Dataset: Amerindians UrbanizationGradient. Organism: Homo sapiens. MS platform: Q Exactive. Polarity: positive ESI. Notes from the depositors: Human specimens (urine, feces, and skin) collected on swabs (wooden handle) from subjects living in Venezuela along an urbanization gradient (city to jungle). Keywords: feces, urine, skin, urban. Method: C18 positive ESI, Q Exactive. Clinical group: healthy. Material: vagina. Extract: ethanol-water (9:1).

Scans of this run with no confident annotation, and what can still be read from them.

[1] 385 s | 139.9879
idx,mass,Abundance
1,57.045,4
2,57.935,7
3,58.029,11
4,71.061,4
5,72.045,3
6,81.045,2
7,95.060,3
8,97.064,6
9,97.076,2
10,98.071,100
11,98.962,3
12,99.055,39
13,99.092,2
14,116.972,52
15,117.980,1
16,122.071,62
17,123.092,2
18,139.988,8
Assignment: No annotation.

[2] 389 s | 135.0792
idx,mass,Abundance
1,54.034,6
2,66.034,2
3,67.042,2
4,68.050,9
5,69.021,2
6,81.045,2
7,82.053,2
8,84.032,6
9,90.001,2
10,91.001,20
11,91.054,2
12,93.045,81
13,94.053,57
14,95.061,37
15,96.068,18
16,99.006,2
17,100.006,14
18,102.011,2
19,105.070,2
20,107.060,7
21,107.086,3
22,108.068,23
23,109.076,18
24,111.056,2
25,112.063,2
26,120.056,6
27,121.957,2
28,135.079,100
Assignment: Precursor loses HCN to 108.068. Fragments with one fitting formula: 107.060 C6H7N2+, 95.061 C5H7N2+, 93.045 C5H5N2+, 68.050 C4H6N+.

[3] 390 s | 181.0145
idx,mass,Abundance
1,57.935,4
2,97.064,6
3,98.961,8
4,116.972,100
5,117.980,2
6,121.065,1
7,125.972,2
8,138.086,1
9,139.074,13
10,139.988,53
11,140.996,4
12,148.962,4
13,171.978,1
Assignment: Reads as inorganic or metal-containing ion.

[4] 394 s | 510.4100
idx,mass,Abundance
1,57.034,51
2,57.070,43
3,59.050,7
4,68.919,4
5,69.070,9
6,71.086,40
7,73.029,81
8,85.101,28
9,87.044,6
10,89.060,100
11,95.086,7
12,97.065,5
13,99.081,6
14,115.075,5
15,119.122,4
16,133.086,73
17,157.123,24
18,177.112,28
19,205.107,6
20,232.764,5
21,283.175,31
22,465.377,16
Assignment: Fragments with one fitting formula: 157.123 C9H17O2+, 99.081 C6H11O+, 95.086 C7H11+, 89.060 C4H9O2+, 87.044 C4H7O2+, 85.101 C6H13+, 73.029 C3H5O2+, 71.086 C5H11+, 69.070 C5H9+, 59.050 C3H7O+, 57.070 C4H9+, 57.034 C3H5O+. Often a marker: 89.060 (polyethylene glycol unit); isomers are possible.

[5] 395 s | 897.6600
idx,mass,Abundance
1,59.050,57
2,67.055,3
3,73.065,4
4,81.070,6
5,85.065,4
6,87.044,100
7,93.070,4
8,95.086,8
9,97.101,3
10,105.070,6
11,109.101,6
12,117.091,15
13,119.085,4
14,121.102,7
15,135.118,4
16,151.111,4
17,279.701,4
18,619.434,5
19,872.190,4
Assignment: Fragments with one fitting formula: 117.091 C6H13O2+, 109.101 C8H13+, 105.070 C8H9+, 95.086 C7H11+, 87.044 C4H7O2+, 81.070 C6H9+, 59.050 C3H7O+.

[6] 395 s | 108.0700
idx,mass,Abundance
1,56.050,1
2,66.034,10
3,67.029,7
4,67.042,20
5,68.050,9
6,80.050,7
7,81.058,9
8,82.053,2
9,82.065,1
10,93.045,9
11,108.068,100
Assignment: Fragments with one fitting formula: 93.045 C5H5N2+, 80.050 C5H6N+, 68.050 C4H6N+, 67.029 C3H3N2+, 66.034 C4H4N+.

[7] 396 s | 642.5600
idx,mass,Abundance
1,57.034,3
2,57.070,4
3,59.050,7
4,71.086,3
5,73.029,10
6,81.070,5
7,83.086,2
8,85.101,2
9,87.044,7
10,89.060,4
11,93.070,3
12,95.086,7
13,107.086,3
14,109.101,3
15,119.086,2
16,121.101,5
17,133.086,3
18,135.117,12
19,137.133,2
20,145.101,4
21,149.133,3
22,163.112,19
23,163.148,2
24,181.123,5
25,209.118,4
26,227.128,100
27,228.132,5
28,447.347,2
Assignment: Fragments with one fitting formula: 163.112 C11H15O+, 135.117 C10H15+, 95.086 C7H11+, 87.044 C4H7O2+, 73.029 C3H5O2+, 59.050 C3H7O+.

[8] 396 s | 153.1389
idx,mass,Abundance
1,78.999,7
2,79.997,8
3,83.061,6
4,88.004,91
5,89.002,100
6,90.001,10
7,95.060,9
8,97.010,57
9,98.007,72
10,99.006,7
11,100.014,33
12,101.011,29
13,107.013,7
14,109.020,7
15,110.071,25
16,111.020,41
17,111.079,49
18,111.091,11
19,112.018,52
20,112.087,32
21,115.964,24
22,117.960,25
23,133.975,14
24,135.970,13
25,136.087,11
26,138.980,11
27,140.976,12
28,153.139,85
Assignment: Best ion formula, uncertain: C9H17N2+. Another ion of the same compound would help confirm this. Much of the strong signal is not assigned to this ion.

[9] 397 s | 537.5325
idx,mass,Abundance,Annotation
1,57.071,2,
2,81.070,2,
3,95.085,1,
4,109.102,2,
5,145.850,2,
6,239.237,1,
7,254.250,2,
8,281.266,2,
9,281.295,37,C18H37N2+
10,282.279,100,C18H36NO+
11,283.283,8,
12,299.305,22,C18H39N2O+
13,300.141,2,
14,454.932,1,
Assignment: Likely N-[2-(hexadecanoylamino)ethyl]hexadecanamide, CCCCCCCCCCCCCCCC(=O)NCCNC(=O)CCCCCCCCCCCCCCC or a close isomer (C34H68N2O2, [M+H]+). Class: Fatty Acyls.
Ranked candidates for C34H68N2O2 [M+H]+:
- N-[2-(hexadecanoylamino)ethyl]hexadecanamide, CCCCCCCCCCCCCCCC(=O)NCCNC(=O)CCCCCCCCCCCCCCC (0.72)
- 2-hexyl-N-[2-(2-hexyldecanoylamino)ethyl]decanamide, CCCCCCCCC(CCCCCC)C(=O)NCCNC(=O)C(CCCCCC)CCCCCCCC (0.04)
- something else (0.24)

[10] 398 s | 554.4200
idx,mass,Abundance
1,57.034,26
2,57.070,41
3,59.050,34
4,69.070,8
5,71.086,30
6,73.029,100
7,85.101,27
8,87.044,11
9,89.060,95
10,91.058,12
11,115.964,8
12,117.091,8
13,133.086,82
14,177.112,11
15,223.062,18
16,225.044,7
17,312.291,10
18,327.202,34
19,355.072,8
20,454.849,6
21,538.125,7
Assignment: Fragments with one fitting formula: 117.091 C6H13O2+, 89.060 C4H9O2+, 87.044 C4H7O2+, 85.101 C6H13+, 73.029 C3H5O2+, 71.086 C5H11+, 69.070 C5H9+, 59.050 C3H7O+, 57.070 C4H9+, 57.034 C3H5O+. Often a marker: 89.060 (polyethylene glycol unit); isomers are possible.

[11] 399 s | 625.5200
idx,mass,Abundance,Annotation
1,57.034,2,
2,57.070,2,
3,59.050,2,
4,60.045,4,
5,69.070,2,
6,79.055,2,
7,81.070,8,C6H9+
8,83.086,4,C6H11+
9,95.086,10,C7H11+
10,107.086,4,C8H11+
11,109.101,7,C8H13+
12,115.087,2,
13,121.101,7,
14,123.117,2,
15,135.117,10,C10H15+
16,145.101,5,C11H13+
17,149.133,2,
18,151.112,2,
19,163.112,21,C11H15O+
20,181.122,5,C11H17O2+
21,209.117,2,
22,227.128,100,C12H19O4+
23,228.132,2,
24,284.295,5,
25,340.357,2,
26,606.620,8,
27,607.620,4,
28,625.514,2,precursor
Assignment: Best ion formula, uncertain: C39H70NaO4+. Another ion of the same compound would help confirm this.

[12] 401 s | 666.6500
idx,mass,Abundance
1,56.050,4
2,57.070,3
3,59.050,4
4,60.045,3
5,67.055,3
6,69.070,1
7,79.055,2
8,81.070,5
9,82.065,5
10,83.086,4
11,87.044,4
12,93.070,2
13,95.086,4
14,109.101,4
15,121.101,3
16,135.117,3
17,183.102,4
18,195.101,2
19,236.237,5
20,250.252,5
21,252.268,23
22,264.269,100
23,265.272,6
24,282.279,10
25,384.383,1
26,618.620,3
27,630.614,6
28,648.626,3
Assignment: Fragments with one fitting formula: 82.065 C5H8N+, 81.070 C6H9+.

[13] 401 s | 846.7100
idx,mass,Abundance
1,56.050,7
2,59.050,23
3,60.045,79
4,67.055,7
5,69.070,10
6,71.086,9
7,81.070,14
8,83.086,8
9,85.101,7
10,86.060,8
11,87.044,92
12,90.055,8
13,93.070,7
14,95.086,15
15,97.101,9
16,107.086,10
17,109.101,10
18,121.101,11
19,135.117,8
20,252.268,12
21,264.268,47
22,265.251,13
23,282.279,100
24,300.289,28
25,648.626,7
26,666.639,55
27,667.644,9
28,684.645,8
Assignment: Fragments with one fitting formula: 135.117 C10H15+, 109.101 C8H13+, 107.086 C8H11+, 97.101 C7H13+, 95.086 C7H11+, 93.070 C7H9+, 90.055 C3H8NO2+, 87.044 C4H7O2+, 86.060 C4H8NO+, 85.101 C6H13+, 83.086 C6H11+, 81.070 C6H9+, 71.086 C5H11+, 69.070 C5H9+, 67.055 C5H7+, 60.045 C2H6NO+, 59.050 C3H7O+, 56.050 C3H6N+.

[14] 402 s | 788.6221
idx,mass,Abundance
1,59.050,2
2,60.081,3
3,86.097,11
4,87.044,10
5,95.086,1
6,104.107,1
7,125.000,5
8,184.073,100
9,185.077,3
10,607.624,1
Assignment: Fragments with one fitting formula: 87.044 C4H7O2+, 86.097 C5H12N+.

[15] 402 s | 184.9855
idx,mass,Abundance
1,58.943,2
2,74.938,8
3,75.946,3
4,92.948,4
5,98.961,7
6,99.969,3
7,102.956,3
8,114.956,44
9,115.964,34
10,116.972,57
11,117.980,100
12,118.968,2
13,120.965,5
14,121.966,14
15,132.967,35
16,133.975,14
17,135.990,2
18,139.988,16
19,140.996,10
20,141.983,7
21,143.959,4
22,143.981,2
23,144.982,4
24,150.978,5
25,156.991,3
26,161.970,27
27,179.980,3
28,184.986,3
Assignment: Reads as inorganic or metal-containing ion.

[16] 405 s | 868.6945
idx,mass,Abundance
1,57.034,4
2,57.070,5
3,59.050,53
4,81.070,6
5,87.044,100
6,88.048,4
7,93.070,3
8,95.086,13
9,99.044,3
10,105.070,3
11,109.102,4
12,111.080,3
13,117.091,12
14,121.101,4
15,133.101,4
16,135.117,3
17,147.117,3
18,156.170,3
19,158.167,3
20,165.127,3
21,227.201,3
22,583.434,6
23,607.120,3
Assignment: Fragments with one fitting formula: 117.091 C6H13O2+, 95.086 C7H11+, 87.044 C4H7O2+, 81.070 C6H9+, 59.050 C3H7O+.

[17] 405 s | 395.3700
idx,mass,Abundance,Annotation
1,57.034,16,
2,57.070,29,C4H9+
3,69.070,15,C5H9+
4,71.086,17,C5H11+
5,81.070,69,C6H9+
6,83.086,25,C6H11+
7,85.102,31,C6H13+
8,89.060,13,
9,93.070,10,C7H9+
10,95.086,36,C7H11+
11,97.102,13,C7H13+
12,105.070,10,C8H9+
13,107.086,26,C8H11+
14,109.101,17,C8H13+
15,111.117,10,C8H15+
16,121.101,11,
17,123.117,14,C9H15+
18,133.101,54,C10H13+
19,135.117,11,C10H15+
20,145.101,62,C11H13+
21,147.117,38,C11H15+
22,157.101,9,C12H13+
23,159.117,56,C12H15+
24,161.132,9,C12H17+
25,173.133,15,C13H17+
26,213.164,10,C16H21+
27,255.213,10,
28,395.369,100,precursor
Assignment: C29H47+; most likely C29H50O2 as [M+H-2H2O]+. No structure assigned. Class: Steroids and steroid derivatives.

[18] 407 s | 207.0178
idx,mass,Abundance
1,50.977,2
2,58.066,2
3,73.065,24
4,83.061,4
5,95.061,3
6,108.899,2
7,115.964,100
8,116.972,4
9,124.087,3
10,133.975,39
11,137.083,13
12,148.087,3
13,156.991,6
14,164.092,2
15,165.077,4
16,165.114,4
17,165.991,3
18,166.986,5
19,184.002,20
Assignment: Reads as inorganic or metal-containing ion.

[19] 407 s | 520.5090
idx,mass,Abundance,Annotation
1,55.055,20,C4H7+
2,57.034,7,C3H5O+
3,57.070,19,C4H9+
4,67.055,30,C5H7+
5,69.070,31,C5H9+
6,71.086,12,C5H11+
7,79.054,16,C6H7+
8,81.070,28,C6H9+
9,83.049,7,C5H7O+
10,83.086,34,C6H11+
11,85.101,6,C6H13+
12,87.044,6,C4H7O2+
13,93.070,26,C7H9+
14,95.086,28,C7H11+
15,97.101,26,C7H13+
16,107.086,14,C8H11+
17,109.102,9,C8H13+
18,111.117,6,C8H15+
19,121.101,20,
20,135.117,18,C10H15+
21,149.133,3,
22,256.263,7,C16H34NO+
23,264.269,29,C18H34N+
24,280.263,91,C18H34NO+
25,281.267,5,
26,502.499,100,C34H64NO+ (H2O lost)
27,503.503,15,
28,520.509,68,precursor
Assignment: C34H66NO2+; most likely C34H67NO3 as [M+H-H2O]+. No structure assigned.
